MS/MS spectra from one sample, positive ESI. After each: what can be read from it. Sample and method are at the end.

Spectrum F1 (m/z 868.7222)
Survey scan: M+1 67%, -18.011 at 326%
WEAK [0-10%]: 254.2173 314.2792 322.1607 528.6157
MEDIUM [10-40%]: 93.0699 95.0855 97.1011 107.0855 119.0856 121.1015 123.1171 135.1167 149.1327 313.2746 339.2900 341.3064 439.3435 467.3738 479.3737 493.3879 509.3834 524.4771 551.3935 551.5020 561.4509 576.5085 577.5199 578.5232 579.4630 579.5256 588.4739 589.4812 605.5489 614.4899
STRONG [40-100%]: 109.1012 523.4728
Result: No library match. No formula scored well. Low-mass fragments fit 149.1327 C11H17+, 123.1171 C9H15+, 119.0856 C9H11+, 109.1012 C8H13+, 107.0855 C8H11+, 97.1011 C7H13+, 95.0855 C7H11+, 93.0699 C7H9+. Elutes at 9.1 min. Collision energy 35.

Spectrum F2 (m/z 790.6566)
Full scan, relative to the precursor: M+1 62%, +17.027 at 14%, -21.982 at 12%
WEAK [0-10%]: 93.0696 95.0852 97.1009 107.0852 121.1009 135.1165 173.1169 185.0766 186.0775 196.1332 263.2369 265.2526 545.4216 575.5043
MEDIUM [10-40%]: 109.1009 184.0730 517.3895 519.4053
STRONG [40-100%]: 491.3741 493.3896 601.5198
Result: Best ion formula, uncertain: C48H88NO7+. Elutes at 9.1 min. Collision energy 35.
Assigned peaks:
m/z 601.5198 C39H69O4+
m/z 575.5043 C37H67O4+
m/z 519.4053 C32H55O5+
m/z 517.3895 C32H53O5+
m/z 493.3896 C30H53O5+
m/z 491.3741 C30H51O5+
m/z 263.2369 C18H31O+
m/z 196.1332 C11H18NO2+
m/z 184.0730 C9H12O4+•
m/z 173.1169 C9H17O3+
m/z 109.1009 C8H13+
m/z 95.0852 C7H11+
m/z 93.0696 C7H9+

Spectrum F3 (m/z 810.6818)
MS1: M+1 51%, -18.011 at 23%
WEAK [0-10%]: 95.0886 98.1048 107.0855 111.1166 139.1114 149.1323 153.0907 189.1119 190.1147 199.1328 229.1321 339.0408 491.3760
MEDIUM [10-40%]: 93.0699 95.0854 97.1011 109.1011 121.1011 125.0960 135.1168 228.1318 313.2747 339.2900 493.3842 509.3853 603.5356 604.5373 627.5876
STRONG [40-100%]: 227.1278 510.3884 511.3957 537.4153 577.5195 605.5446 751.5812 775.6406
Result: Likely formula C48H88O8 ([M+NH4]+, ion C48H92NO8+). Elutes at 9.1 min. Collision energy 35.
Assigned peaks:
m/z 603.5356 C39H71O4+
m/z 577.5195 C37H69O4+
m/z 537.4153 C32H57O6+
m/z 509.3853 C30H53O6+
m/z 339.2900 C21H39O3+
m/z 313.2747 C19H37O3+
m/z 227.1278 C12H19O4+
m/z 199.1328 C11H19O3+
m/z 189.1119 C9H17O4+
m/z 153.0907 C9H13O2+
m/z 149.1323 C11H17+
m/z 139.1114 C9H15O+
m/z 125.0960 C8H13O+
m/z 111.1166 C8H15+
m/z 109.1011 C8H13+
m/z 107.0855 C8H11+
m/z 97.1011 C7H13+
m/z 95.0854 C7H11+
m/z 93.0699 C7H9+

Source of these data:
Species: Homo sapiens
Instrument: Obitrap ID-X Tribrid
Run details: clinical group: deceased body donor; method: reversed-phase C18, positive ESI, lipidomics; decomposition stage: Fresh; material: tibial bone; time: 2-10 days (fresh, pre-placement)
Dataset: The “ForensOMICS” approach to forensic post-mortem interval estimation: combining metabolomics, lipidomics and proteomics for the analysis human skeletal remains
